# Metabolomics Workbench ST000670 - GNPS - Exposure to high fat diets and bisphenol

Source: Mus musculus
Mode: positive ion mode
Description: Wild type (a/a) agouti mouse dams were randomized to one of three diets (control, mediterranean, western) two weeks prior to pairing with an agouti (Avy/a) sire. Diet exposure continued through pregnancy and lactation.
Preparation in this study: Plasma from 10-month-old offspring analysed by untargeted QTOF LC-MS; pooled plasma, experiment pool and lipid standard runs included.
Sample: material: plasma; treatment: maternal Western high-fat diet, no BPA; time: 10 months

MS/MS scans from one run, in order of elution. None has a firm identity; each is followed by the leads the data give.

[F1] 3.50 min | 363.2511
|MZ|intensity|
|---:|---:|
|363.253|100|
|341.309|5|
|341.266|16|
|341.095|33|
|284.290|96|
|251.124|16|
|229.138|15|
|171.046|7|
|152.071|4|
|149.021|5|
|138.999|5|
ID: The ion is C20H36NaO4+. This ion alone may not settle the call. Much of the strong signal is not assigned to this ion.

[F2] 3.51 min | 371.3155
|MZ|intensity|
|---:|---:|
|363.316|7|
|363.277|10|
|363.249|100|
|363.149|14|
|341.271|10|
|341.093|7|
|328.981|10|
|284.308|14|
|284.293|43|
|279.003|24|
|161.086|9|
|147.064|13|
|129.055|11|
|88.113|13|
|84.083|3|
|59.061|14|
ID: The ion is C22H43O4+. A better scan would help confirm this. Much of the strong signal is not assigned to this ion.

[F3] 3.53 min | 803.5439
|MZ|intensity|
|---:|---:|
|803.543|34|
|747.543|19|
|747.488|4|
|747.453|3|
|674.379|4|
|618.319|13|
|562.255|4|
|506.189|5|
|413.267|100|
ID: Best ion formula, uncertain: C48H76NaO8+. A better scan would help confirm this. Estimated probability 0.79.

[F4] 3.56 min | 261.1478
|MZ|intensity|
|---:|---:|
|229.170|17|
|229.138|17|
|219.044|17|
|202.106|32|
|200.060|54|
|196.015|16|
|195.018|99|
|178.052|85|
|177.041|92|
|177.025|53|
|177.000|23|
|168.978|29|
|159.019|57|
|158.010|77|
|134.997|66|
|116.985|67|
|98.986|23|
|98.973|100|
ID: Best ion formula, uncertain: C16H21O3+. This ion alone may not settle the call. Much of the strong signal is not assigned to this ion.

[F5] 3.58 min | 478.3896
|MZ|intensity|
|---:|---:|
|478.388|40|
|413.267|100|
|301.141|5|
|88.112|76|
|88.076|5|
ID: Best ion formula, uncertain: C29H52NO4+. A better scan would help confirm this.

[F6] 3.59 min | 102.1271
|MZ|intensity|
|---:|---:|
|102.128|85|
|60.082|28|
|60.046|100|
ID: Ion C6H16N+, likely [M+H]+ of C6H15N; structure open.

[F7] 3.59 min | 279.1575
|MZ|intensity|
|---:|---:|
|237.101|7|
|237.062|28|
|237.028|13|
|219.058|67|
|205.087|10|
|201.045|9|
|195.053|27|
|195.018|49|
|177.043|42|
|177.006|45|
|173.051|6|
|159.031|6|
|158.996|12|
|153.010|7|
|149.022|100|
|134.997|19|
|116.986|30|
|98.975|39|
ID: The ion is C16H23O4+. May be an in-source fragment. Much of the strong signal is not assigned to this ion.

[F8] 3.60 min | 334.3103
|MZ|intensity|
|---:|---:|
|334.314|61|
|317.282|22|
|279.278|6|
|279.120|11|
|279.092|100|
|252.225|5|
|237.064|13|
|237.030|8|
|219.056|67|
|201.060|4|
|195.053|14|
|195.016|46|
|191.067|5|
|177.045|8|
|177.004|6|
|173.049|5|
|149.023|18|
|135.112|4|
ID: Best ion formula, uncertain: C22H40NO+. A better scan would help confirm this. Much of the strong signal is not assigned to this ion.

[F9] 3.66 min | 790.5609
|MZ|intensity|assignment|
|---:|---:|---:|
|790.562|100|C42H81NO10P+ precursor|
|788.545|23||
|772.551|12|C42H79NO9P+|
|690.473|1|C36H69NO9P+|
|650.437|1||
|184.073|19|C5H15NO4P+|
ID: Best ion formula, uncertain: C42H81NO10P+. Class: Glycerophospholipids. Estimated probability 0.90.

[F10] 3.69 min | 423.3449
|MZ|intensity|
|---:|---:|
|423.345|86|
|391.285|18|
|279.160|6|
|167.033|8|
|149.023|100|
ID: The ion is C24H48NaO4+. This ion alone may not settle the call.

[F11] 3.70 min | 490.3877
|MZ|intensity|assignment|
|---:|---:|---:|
|490.389|30|C30H52NO4+ precursor|
|423.345|100|C26H47O4+|
|423.192|3||
|391.283|7|C24H39O4+|
|371.240|6||
|100.112|11|C6H14N+|
ID: Best ion formula, uncertain: C30H52NO4+. Estimated probability 0.73.

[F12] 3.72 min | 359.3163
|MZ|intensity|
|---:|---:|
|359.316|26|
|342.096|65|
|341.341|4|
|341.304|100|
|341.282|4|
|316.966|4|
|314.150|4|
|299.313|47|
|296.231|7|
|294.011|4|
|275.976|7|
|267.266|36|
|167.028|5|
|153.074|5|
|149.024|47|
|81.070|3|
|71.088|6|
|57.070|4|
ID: A weak lead: MG 18:0, C21H42O4, [M+H]+.

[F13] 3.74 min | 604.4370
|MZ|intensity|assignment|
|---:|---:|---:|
|604.434|100|C32H63NO7P+ precursor|
|586.419|11|C32H61NO6P+|
|485.345|2||
|449.438|2|C30H57O2+|
|449.366|1||
|449.337|38|C24H50O5P+|
|449.194|1||
|429.237|6||
|413.268|22|C19H42O7P+|
|397.930|1||
|381.294|3||
|184.072|16|C5H15NO4P+|
|119.088|1||
ID: Probably LPC 24:2, C32H62NO7P, as [M+H]+. A better scan would help confirm this. Estimated probability 0.83.

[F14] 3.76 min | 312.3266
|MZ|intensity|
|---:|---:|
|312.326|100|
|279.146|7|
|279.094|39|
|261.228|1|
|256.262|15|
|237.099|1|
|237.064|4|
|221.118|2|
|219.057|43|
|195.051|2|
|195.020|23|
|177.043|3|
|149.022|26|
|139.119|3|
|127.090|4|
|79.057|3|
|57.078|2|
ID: The ion is C20H42NO+. A better scan would help confirm this.

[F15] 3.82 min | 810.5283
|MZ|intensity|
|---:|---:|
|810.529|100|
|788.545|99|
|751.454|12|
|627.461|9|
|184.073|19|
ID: Best ion formula, uncertain: C42H78NNaO10P+. This ion alone may not settle the call.

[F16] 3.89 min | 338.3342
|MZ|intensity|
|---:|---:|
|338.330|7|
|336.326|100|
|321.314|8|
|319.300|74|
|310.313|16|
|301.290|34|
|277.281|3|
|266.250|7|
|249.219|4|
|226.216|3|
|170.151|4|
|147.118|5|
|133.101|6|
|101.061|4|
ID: Best ion formula, uncertain: C22H42NO+. What was isolated is the M+2 isotope of that ion. Estimated probability 0.55.

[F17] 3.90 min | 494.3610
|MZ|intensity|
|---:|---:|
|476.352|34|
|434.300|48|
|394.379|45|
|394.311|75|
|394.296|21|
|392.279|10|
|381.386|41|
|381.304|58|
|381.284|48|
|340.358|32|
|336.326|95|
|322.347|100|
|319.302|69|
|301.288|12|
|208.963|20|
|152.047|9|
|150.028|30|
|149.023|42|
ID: Formula candidates: C27H48N3O5+ 0.36. Mass differences fit H2O to 476.352.

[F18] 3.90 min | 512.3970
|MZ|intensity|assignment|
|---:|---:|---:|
|512.394|100|C29H54NO6+ precursor|
|495.369|37|C29H51O6+|
|494.361|78||
|477.356|53|C29H49O5+|
|467.373|41|C28H51O5+|
|449.360|41|C28H49O4+|
|434.297|17||
|431.356|22||
|421.370|67|C27H49O3+|
|394.379|25||
|392.287|17||
|379.356|48|C25H47O2+|
|336.331|16||
|327.201|34||
|323.329|17|C22H43O+|
|322.345|31|C22H44N+|
|177.092|34|C11H13O2+|
|155.072|18|C8H11O3+|
ID: Best ion formula, uncertain: C29H54NO6+. A better scan would help confirm this. Estimated probability 0.79.

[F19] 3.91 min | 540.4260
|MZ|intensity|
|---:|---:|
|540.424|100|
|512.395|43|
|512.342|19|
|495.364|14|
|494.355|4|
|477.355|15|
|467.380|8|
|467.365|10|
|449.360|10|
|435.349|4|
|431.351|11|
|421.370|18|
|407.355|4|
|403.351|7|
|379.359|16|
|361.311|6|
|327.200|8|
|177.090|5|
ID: Mass differences fit C2H4 to 512.395, C2H7N to 495.364, C3H9NO2 to 449.360.

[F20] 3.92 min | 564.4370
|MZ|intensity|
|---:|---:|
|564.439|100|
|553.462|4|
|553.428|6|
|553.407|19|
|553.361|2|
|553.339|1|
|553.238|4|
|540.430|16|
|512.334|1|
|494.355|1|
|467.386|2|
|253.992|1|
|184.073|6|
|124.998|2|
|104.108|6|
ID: Best ion formula, uncertain: C30H63NO6P+. A better scan would help confirm this.

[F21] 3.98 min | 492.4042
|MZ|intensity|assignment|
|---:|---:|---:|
|492.404|21|C30H54NO4+ precursor|
|475.300|20||
|456.372|44||
|439.342|100||
|421.337|11||
|419.234|18||
|379.318|6|C24H43O3+|
|363.171|13||
|361.307|22|C24H41O2+|
|351.329|57|C23H43O2+|
|343.298|7|C24H39O+|
|335.331|9|C23H43O+|
|333.315|60|C23H41O+|
|317.323|8|C23H41+|
|315.303|27|C23H39+|
|275.269|8||
|251.045|7||
|102.128|93|C6H16N+|
ID: Best ion formula, uncertain: C30H54NO4+. A better scan would help confirm this. Estimated probability 0.77.

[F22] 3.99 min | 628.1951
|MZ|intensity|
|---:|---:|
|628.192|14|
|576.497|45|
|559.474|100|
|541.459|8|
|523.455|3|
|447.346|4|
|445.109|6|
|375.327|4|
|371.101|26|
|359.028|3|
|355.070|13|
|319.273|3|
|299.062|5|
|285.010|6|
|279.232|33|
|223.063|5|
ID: Likely siloxane background ion. A better scan would help confirm this. Estimated probability 0.93.

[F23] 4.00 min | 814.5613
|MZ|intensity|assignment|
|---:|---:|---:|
|814.560|100|C44H81NO10P+ precursor|
|812.544|17||
|796.550|4|C44H79NO9P+|
|714.470|2|C38H69NO9P+|
|674.451|1||
|184.073|16|C5H15NO4P+|
ID: Best ion formula, uncertain: C44H81NO10P+. Class: Glycerophospholipids. Estimated probability 0.88.

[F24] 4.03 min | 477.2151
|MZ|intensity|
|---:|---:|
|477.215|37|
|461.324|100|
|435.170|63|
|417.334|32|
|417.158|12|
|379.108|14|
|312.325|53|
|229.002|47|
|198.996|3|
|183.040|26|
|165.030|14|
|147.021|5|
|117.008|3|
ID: Best ion formula, uncertain: C22H39O7P2+. A better scan would help confirm this.

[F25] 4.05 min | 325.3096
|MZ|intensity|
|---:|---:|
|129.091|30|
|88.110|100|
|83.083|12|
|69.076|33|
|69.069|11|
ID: Best ion formula, uncertain: C21H41O2+. This ion alone may not settle the call.
